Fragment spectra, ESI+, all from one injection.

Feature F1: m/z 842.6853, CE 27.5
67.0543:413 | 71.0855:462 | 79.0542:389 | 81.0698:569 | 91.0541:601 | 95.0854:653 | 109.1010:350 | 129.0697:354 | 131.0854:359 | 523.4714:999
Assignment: Ion formula probably C52H92NO7+. The call may need more than this one scan. Confidence 0.55.
Fragment ions: m/z 523.4714 C33H63O4+; m/z 131.0854 C10H11+; m/z 129.0697 C10H9+; m/z 109.1010 C8H13+; m/z 95.0854 C7H11+; m/z 91.0541 C7H7+; m/z 81.0698 C6H9+; m/z 79.0542 C6H7+; m/z 71.0855 C5H11+; m/z 67.0543 C5H7+

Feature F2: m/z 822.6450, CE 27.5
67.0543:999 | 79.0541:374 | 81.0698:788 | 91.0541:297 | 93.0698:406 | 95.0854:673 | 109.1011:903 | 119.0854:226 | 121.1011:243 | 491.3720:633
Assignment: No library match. Formula: undetermined. By mass alone: 119.0854 C9H11+, 109.1011 C8H13+, 95.0854 C7H11+, 93.0698 C7H9+, 91.0541 C7H7+, 81.0698 C6H9+, 79.0541 C6H7+, 67.0543 C5H7+. Possible markers: 91.0541 (benzyl or tropylium).

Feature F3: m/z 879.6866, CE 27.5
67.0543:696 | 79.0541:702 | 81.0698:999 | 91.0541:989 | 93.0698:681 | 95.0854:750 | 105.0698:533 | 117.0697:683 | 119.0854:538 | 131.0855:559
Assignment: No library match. Formula: undetermined. By mass alone: 131.0855 C10H11+, 119.0854 C9H11+, 117.0697 C9H9+, 105.0698 C8H9+, 95.0854 C7H11+, 93.0698 C7H9+, 91.0541 C7H7+, 81.0698 C6H9+, 79.0541 C6H7+, 67.0543 C5H7+. Possible markers: 91.0541 (benzyl or tropylium).

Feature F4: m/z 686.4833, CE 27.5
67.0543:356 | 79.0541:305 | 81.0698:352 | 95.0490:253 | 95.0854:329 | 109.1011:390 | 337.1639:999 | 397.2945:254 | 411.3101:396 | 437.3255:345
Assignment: Ion formula probably C37H68NO10+. Confidence 0.55.
Fragment ions: m/z 437.3255 C26H45O5+; m/z 411.3101 C24H43O5+; m/z 397.2945 C23H41O5+; m/z 337.1639 C18H25O6+; m/z 109.1011 C8H13+; m/z 95.0854 C7H11+; m/z 95.0490 C6H7O+; m/z 81.0698 C6H9+; m/z 79.0541 C6H7+; m/z 67.0543 C5H7+

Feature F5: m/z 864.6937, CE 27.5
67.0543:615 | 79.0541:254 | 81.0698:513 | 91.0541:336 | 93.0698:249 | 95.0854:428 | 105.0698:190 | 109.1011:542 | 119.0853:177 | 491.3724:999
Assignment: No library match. Formula: undetermined. By mass alone: 119.0853 C9H11+, 109.1011 C8H13+, 105.0698 C8H9+, 95.0854 C7H11+, 93.0698 C7H9+, 91.0541 C7H7+, 81.0698 C6H9+, 79.0541 C6H7+, 67.0543 C5H7+. Possible markers: 91.0541 (benzyl or tropylium).

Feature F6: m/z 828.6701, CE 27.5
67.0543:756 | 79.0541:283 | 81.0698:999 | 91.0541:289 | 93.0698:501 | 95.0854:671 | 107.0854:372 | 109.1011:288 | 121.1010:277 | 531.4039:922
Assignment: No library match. Formula: undetermined. By mass alone: 109.1011 C8H13+, 107.0854 C8H11+, 95.0854 C7H11+, 93.0698 C7H9+, 91.0541 C7H7+, 81.0698 C6H9+, 79.0541 C6H7+, 67.0543 C5H7+. Possible markers: 91.0541 (benzyl or tropylium).

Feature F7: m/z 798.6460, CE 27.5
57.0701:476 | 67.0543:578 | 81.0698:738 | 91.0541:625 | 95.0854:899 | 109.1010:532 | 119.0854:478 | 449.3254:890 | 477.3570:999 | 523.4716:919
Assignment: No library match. Formula: undetermined. By mass alone: 119.0854 C9H11+, 109.1010 C8H13+, 95.0854 C7H11+, 91.0541 C7H7+, 81.0698 C6H9+, 67.0543 C5H7+, 57.0701 C4H9+. Possible markers: 91.0541 (benzyl or tropylium).

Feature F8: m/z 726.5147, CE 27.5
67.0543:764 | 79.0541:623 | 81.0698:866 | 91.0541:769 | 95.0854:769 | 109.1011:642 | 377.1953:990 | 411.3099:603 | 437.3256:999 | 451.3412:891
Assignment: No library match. Candidate ion formulas, none certain: C40H72NO10+ (96% of fragment height). Assuming C40H72NO10+: peaks explained: 451.3412 C27H47O5+, 437.3256 C26H45O5+, 411.3099 C24H43O5+, 377.1953 C21H29O6+, 109.1011 C8H13+, 95.0854 C7H11+, 91.0541 C7H7+, 81.0698 C6H9+, 79.0541 C6H7+, 67.0543 C5H7+.

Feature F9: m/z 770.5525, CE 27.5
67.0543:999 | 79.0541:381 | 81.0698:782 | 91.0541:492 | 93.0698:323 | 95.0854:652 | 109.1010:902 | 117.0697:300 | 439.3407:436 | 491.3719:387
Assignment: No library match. Formula: undetermined. By mass alone: 117.0697 C9H9+, 109.1010 C8H13+, 95.0854 C7H11+, 93.0698 C7H9+, 91.0541 C7H7+, 81.0698 C6H9+, 79.0541 C6H7+, 67.0543 C5H7+. Possible markers: 91.0541 (benzyl or tropylium).

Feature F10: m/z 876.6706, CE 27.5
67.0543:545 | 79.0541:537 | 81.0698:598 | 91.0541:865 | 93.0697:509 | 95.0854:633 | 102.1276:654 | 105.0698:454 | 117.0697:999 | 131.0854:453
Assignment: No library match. Formula: undetermined. By mass alone: 131.0854 C10H11+, 117.0697 C9H9+, 105.0698 C8H9+, 102.1276 C6H16N+, 95.0854 C7H11+, 93.0697 C7H9+, 91.0541 C7H7+, 81.0698 C6H9+, 79.0541 C6H7+, 67.0543 C5H7+. Possible markers: 91.0541 (benzyl or tropylium).

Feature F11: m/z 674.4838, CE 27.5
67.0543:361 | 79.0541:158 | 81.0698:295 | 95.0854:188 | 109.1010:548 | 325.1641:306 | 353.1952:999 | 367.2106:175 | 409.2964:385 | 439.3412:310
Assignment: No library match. Candidate ion formulas, none certain: C36H68NO10+ (90% of fragment height). The first would be C36H64O10 as [M+NH4]+. Assuming C36H68NO10+: fragment formulas: 439.3412 C26H47O5+, 367.2106 C20H31O6+, 353.1952 C19H29O6+, 325.1641 C17H25O6+, 109.1010 C8H13+, 95.0854 C7H11+, 81.0698 C6H9+, 79.0541 C6H7+, 67.0543 C5H7+.

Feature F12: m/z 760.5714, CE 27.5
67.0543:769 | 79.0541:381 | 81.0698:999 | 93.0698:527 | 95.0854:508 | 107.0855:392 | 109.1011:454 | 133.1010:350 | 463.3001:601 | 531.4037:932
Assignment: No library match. Formula: undetermined. By mass alone: 133.1010 C10H13+, 109.1011 C8H13+, 107.0855 C8H11+, 95.0854 C7H11+, 93.0698 C7H9+, 81.0698 C6H9+, 79.0541 C6H7+, 67.0543 C5H7+.

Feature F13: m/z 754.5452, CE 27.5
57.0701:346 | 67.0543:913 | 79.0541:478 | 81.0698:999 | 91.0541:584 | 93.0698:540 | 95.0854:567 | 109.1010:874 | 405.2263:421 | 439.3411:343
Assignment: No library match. Candidate ion formulas, none certain: C42H76NO10+ (100% of fragment height). The first would be C42H75NO10 as [M+H]+. Assuming C42H76NO10+: main product ions: 439.3411 C26H47O5+, 405.2263 C23H33O6+, 109.1010 C8H13+, 95.0854 C7H11+, 93.0698 C7H9+, 91.0541 C7H7+, 81.0698 C6H9+, 79.0541 C6H7+, 67.0543 C5H7+, 57.0701 C4H9+.

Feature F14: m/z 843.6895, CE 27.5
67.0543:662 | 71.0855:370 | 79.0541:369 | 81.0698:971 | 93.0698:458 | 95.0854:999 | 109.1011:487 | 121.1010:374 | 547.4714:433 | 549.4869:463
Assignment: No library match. Formula: undetermined. By mass alone: 109.1011 C8H13+, 95.0854 C7H11+, 93.0698 C7H9+, 81.0698 C6H9+, 79.0541 C6H7+, 71.0855 C5H11+, 67.0543 C5H7+.

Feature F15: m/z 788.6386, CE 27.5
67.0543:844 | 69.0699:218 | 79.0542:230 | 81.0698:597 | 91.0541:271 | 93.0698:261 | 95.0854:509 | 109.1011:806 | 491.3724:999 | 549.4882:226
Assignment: C48H86NO7+; most likely C48H82O7 as [M+NH4]+. No structure assigned. Likely class: Glycerolipids. Confidence 0.88.
Fragment ions: m/z 549.4882 C35H65O4+; m/z 491.3724 C30H51O5+; m/z 109.1011 C8H13+; m/z 95.0854 C7H11+; m/z 93.0698 C7H9+; m/z 91.0541 C7H7+; m/z 81.0698 C6H9+; m/z 79.0542 C6H7+; m/z 69.0699 C5H9+; m/z 67.0543 C5H7+

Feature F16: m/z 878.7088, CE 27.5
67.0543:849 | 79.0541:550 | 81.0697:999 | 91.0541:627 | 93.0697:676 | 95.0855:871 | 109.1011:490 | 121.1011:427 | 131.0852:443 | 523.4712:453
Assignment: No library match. Formula: undetermined. By mass alone: 131.0852 C10H11+, 109.1011 C8H13+, 95.0855 C7H11+, 93.0697 C7H9+, 91.0541 C7H7+, 81.0697 C6H9+, 79.0541 C6H7+, 67.0543 C5H7+. Possible markers: 91.0541 (benzyl or tropylium).

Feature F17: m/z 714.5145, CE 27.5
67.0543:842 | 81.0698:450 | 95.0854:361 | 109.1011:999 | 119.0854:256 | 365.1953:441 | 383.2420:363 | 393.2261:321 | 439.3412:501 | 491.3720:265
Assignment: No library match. Candidate ion formulas, none certain: C39H72NO10+ (91% of fragment height). Assuming C39H72NO10+: fragment formulas: 491.3720 C30H51O5+, 439.3412 C26H47O5+, 383.2420 C21H35O6+, 365.1953 C20H29O6+, 119.0854 C9H11+, 109.1011 C8H13+, 95.0854 C7H11+, 81.0698 C6H9+, 67.0543 C5H7+.

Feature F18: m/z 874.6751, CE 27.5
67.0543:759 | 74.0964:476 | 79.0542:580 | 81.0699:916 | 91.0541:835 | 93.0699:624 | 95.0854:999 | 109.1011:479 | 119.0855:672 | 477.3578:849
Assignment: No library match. Formula: undetermined. By mass alone: 119.0855 C9H11+, 109.1011 C8H13+, 95.0854 C7H11+, 93.0699 C7H9+, 91.0541 C7H7+, 81.0699 C6H9+, 79.0542 C6H7+, 74.0964 C4H12N+, 67.0543 C5H7+. Possible markers: 91.0541 (benzyl or tropylium).

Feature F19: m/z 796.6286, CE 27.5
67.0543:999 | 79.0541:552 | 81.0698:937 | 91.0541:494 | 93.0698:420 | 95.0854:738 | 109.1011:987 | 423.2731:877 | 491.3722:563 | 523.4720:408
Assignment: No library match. Formula: undetermined. By mass alone: 109.1011 C8H13+, 95.0854 C7H11+, 93.0698 C7H9+, 91.0541 C7H7+, 81.0698 C6H9+, 79.0541 C6H7+, 67.0543 C5H7+. Possible markers: 91.0541 (benzyl or tropylium).

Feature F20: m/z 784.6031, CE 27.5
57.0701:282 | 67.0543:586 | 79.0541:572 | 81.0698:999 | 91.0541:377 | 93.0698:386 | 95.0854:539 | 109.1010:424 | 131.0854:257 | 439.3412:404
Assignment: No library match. Formula: undetermined. By mass alone: 131.0854 C10H11+, 109.1010 C8H13+, 95.0854 C7H11+, 93.0698 C7H9+, 91.0541 C7H7+, 81.0698 C6H9+, 79.0541 C6H7+, 67.0543 C5H7+, 57.0701 C4H9+. Possible markers: 91.0541 (benzyl or tropylium).

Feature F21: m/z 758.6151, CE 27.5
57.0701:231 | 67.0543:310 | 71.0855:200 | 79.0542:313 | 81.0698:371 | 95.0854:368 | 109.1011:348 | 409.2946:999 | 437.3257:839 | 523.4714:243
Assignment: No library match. Formula: undetermined. By mass alone: 109.1011 C8H13+, 95.0854 C7H11+, 81.0698 C6H9+, 79.0542 C6H7+, 71.0855 C5H11+, 67.0543 C5H7+, 57.0701 C4H9+.

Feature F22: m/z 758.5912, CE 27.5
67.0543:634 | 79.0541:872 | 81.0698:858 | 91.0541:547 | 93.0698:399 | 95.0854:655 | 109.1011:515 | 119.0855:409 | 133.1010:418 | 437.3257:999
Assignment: Ion formula probably C44H81NNaO7+. This ion alone may not settle the call. Confidence 0.74.
Fragment ions: m/z 437.3257 C26H45O5+; m/z 133.1010 C10H13+; m/z 119.0855 C9H11+; m/z 109.1011 C8H13+; m/z 95.0854 C7H11+; m/z 93.0698 C7H9+; m/z 91.0541 C7H7+; m/z 81.0698 C6H9+; m/z 79.0541 C6H7+; m/z 67.0543 C5H7+

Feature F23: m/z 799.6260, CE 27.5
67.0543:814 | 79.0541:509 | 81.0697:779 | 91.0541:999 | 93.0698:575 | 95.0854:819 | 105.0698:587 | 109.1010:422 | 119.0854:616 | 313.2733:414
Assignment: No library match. Formula: undetermined. By mass alone: 119.0854 C9H11+, 109.1010 C8H13+, 105.0698 C8H9+, 95.0854 C7H11+, 93.0698 C7H9+, 91.0541 C7H7+, 81.0697 C6H9+, 79.0541 C6H7+, 67.0543 C5H7+. Possible markers: 91.0541 (benzyl or tropylium).

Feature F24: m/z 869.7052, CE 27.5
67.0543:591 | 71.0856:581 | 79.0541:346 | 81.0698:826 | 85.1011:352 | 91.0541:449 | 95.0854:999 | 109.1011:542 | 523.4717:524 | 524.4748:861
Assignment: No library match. Formula: undetermined. By mass alone: 109.1011 C8H13+, 95.0854 C7H11+, 91.0541 C7H7+, 85.1011 C6H13+, 81.0698 C6H9+, 79.0541 C6H7+, 71.0856 C5H11+, 67.0543 C5H7+. Possible markers: 91.0541 (benzyl or tropylium).

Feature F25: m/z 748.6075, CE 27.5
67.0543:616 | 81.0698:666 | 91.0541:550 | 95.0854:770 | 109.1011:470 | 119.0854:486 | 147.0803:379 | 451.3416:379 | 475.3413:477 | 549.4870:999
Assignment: Ion formula probably C45H82NO7+.
Fragment ions: m/z 549.4870 C35H65O4+; m/z 475.3413 C29H47O5+; m/z 451.3416 C27H47O5+; m/z 147.0803 C10H11O+; m/z 119.0854 C9H11+; m/z 109.1011 C8H13+; m/z 95.0854 C7H11+; m/z 91.0541 C7H7+; m/z 81.0698 C6H9+; m/z 67.0543 C5H7+

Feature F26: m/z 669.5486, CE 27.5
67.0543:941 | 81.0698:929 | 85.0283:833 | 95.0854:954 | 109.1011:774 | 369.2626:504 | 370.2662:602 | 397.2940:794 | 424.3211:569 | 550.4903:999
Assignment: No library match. Formula: undetermined. By mass alone: 109.1011 C8H13+, 95.0854 C7H11+, 85.0283 C4H5O2+, 81.0698 C6H9+, 67.0543 C5H7+.

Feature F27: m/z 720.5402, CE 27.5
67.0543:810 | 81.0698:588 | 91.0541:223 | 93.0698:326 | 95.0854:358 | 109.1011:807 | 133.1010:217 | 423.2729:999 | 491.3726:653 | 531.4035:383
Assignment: C42H74NO8+; most likely C42H70O8 as [M+NH4]+. No structure assigned. Confidence 0.76.
Fragment ions: m/z 531.4035 C33H55O5+; m/z 491.3726 C30H51O5+; m/z 423.2729 C24H39O6+; m/z 133.1010 C10H13+; m/z 109.1011 C8H13+; m/z 95.0854 C7H11+; m/z 93.0698 C7H9+; m/z 91.0541 C7H7+; m/z 81.0698 C6H9+; m/z 67.0543 C5H7+

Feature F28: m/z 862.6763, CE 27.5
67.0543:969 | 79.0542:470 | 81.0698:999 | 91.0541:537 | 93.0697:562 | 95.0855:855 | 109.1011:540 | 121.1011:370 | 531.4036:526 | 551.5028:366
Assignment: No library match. Formula: undetermined. By mass alone: 109.1011 C8H13+, 95.0855 C7H11+, 93.0697 C7H9+, 91.0541 C7H7+, 81.0698 C6H9+, 79.0542 C6H7+, 67.0543 C5H7+. Possible markers: 91.0541 (benzyl or tropylium).

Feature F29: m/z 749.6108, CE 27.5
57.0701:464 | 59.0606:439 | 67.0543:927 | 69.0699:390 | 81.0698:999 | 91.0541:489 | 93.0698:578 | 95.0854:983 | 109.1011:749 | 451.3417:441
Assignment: Ion formula probably C45H82NO7+.

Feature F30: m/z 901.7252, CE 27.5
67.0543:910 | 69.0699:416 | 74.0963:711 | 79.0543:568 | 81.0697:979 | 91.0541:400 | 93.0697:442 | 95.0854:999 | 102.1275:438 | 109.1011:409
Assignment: Ion formula probably C57H98NaO6+.
Fragment ions: m/z 109.1011 C8H13+; m/z 95.0854 C7H11+; m/z 93.0697 C7H9+; m/z 91.0541 C7H7+; m/z 81.0697 C6H9+; m/z 79.0543 C6H7+; m/z 69.0699 C5H9+; m/z 67.0543 C5H7+

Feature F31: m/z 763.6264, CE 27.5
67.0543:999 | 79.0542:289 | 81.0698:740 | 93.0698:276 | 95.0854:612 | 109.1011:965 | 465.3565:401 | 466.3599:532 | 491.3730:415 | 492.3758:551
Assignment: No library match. Formula: undetermined. By mass alone: 109.1011 C8H13+, 95.0854 C7H11+, 93.0698 C7H9+, 81.0698 C6H9+, 79.0542 C6H7+, 67.0543 C5H7+.

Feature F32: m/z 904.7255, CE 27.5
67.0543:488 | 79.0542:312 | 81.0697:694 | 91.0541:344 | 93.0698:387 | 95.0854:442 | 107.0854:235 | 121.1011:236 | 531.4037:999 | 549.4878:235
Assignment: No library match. Formula: undetermined. By mass alone: 107.0854 C8H11+, 95.0854 C7H11+, 93.0698 C7H9+, 91.0541 C7H7+, 81.0697 C6H9+, 79.0542 C6H7+, 67.0543 C5H7+. Possible markers: 91.0541 (benzyl or tropylium).

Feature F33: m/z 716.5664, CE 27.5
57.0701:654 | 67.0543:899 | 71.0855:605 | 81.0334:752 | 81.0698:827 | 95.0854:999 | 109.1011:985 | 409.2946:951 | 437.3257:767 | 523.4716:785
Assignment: Ion formula probably C40H78NO9+. Confidence 0.53.
Fragment ions: m/z 523.4716 C33H63O4+; m/z 109.1011 C8H13+; m/z 95.0854 C7H11+; m/z 81.0698 C6H9+; m/z 81.0334 C5H5O+; m/z 71.0855 C5H11+; m/z 67.0543 C5H7+; m/z 57.0701 C4H9+

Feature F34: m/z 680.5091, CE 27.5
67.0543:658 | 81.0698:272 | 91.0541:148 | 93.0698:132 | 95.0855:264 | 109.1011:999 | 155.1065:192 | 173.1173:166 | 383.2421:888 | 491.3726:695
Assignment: Ion formula probably C39H70NO8+.
Fragment ions: m/z 491.3726 C30H51O5+; m/z 383.2421 C21H35O6+; m/z 173.1173 C9H17O3+; m/z 155.1065 C9H15O2+; m/z 109.1011 C8H13+; m/z 95.0855 C7H11+; m/z 93.0698 C7H9+; m/z 91.0541 C7H7+; m/z 81.0698 C6H9+; m/z 67.0543 C5H7+
